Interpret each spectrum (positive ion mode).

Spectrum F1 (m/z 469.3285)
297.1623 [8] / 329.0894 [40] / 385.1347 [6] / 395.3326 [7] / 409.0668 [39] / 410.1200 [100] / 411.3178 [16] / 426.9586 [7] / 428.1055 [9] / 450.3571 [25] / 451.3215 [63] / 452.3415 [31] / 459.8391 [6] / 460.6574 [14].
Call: Tentative composition C28H46NaO4+. This ion alone may not settle the call. Some main peaks are unassigned, so the spectrum may be mixed. It comes off at 21.8 min.

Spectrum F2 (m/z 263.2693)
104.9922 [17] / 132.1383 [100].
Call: Tentative composition C14H35N2O2+. Estimated probability 0.74. It comes off at 20.8 min.
Peaks: 132.1383 C7H18NO+

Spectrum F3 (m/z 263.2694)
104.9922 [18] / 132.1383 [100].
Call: Tentative composition C14H35N2O2+. Estimated probability 0.74. It comes off at 20.1 min.
Peaks: 132.1383 C7H18NO+

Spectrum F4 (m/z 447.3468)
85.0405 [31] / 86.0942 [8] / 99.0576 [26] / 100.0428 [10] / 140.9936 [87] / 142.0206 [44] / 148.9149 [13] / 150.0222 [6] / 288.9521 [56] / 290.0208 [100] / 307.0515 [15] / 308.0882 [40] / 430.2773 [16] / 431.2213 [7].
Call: Tentative composition C28H47O4+. Some main peaks are unassigned, so the spectrum may be mixed. It comes off at 20.9 min.

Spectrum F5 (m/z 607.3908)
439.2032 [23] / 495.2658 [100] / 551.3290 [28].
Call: Ion C38H56O4P+, likely [M+H]+ of C38H55O4P; structure open. Likely class: Organic phosphoric acids and derivatives. Estimated probability 0.88. It comes off at 21.1 min.
Structure candidates for C38H55O4P [M+H]+, most likely first: CC(C)(C)c1ccc(OP(=O)(Oc2ccc(C(C)(C)C)cc2C(C)(C)C)Oc2ccc(C(C)(C)C)cc2C(C)(C)C)cc1 (in silico) 0.16; (2-tert-butylphenyl) bis(2,4-ditert-butylphenyl) phosphate, CC(C)(C)c1ccc(OP(=O)(Oc2ccccc2C(C)(C)C)Oc2ccc(C(C)(C)C)cc2C(C)(C)C)c(C(C)(C)C)c1 0.04; other 0.80
Peaks: 439.2032 C26H32O4P+; 495.2658 C30H40O4P+; 551.3290 C34H48O4P+ (loss of C4H8)

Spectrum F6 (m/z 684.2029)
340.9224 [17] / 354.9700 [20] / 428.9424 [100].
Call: Likely siloxane background ion. This scan alone may not settle the call. Estimated probability 0.93. It comes off at 21.5 min.

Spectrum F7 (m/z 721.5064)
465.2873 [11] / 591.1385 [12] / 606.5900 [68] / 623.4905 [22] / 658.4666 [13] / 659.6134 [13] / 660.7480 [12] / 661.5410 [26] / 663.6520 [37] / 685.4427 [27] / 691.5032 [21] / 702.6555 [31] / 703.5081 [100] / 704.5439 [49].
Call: Tentative composition C38H73O12+. This scan alone may not settle the call. Some main peaks are unassigned, so the spectrum may be mixed. It comes off at 21.3 min.

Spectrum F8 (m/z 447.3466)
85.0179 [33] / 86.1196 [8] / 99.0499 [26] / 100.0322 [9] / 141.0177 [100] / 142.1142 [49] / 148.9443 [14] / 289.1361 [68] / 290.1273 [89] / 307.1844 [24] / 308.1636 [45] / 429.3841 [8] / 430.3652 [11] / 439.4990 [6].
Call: Tentative composition C28H47O4+. This scan alone may not settle the call. Some main peaks are unassigned, so the spectrum may be mixed. It comes off at 21.6 min.

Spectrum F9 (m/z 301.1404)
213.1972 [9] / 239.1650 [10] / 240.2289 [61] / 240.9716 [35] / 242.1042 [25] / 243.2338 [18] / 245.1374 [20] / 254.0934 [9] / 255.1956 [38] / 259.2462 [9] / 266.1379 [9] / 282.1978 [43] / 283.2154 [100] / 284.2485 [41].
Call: Composition C16H22NaO4+; not identified further. This ion alone may not settle the call. Some main peaks are unassigned, so the spectrum may be mixed. It comes off at 21.6 min.

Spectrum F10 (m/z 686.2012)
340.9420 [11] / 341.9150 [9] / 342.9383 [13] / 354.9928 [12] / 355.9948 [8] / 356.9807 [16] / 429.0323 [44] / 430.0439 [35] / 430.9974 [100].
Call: Likely siloxane background ion. This scan alone may not settle the call. Estimated probability 0.93. It comes off at 21.5 min.

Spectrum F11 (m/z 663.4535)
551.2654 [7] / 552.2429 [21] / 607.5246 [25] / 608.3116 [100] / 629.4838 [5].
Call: Composition C42H64O4P+; not identified further. This scan alone may not settle the call. Some main peaks are unassigned, so the spectrum may be mixed. It comes off at 21.3 min.

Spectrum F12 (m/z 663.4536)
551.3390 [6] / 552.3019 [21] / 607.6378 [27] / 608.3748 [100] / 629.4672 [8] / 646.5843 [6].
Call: Composition C42H64O4P+; not identified further. This scan alone may not settle the call. Some main peaks are unassigned, so the spectrum may be mixed. It comes off at 21.9 min.

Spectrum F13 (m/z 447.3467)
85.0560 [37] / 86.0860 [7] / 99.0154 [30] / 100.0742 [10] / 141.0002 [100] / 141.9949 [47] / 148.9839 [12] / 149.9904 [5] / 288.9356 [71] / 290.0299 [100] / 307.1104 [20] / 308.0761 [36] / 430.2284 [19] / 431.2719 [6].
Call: Tentative composition C28H47O4+. This scan alone may not settle the call. Some main peaks are unassigned, so the spectrum may be mixed. It comes off at 20.4 min.

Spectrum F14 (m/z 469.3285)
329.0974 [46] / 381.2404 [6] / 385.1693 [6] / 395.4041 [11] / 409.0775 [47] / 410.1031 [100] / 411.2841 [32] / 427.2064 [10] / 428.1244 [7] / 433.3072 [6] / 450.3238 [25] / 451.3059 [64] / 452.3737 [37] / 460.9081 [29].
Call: Tentative composition C28H46NaO4+. This ion alone may not settle the call. Some main peaks are unassigned, so the spectrum may be mixed. It comes off at 20.7 min.

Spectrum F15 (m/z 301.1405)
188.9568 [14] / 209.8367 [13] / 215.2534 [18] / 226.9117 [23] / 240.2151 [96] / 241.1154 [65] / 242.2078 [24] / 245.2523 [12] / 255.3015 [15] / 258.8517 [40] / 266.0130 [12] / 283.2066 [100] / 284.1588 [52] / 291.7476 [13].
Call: Composition C16H22NaO4+; not identified further. This ion alone may not settle the call. Some main peaks are unassigned, so the spectrum may be mixed. It comes off at 20.4 min.

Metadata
Mass spectrometer: LTQ Velos ETD
Method: LC-MS/MS lipidomics positive mode
Run type: blank
Study: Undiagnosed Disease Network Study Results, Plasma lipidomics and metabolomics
